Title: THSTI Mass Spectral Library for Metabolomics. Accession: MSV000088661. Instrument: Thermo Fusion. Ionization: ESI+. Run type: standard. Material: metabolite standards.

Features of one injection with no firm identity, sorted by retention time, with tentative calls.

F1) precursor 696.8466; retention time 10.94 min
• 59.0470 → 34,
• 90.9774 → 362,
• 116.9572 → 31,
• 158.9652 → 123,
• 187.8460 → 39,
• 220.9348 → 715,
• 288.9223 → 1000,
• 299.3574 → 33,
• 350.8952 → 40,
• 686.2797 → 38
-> Likely inorganic or metal-containing ion.

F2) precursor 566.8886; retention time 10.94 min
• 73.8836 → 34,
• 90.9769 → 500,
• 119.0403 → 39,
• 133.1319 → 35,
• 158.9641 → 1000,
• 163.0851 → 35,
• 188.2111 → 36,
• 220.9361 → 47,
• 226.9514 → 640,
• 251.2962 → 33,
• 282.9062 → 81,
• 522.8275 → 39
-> Likely inorganic or metal-containing ion.

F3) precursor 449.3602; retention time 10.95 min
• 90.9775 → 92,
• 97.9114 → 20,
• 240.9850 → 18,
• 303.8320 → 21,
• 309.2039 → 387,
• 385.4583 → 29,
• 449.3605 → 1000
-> Ion formula C26H50NaO4+; adduct and structure open. A better scan would help confirm this.
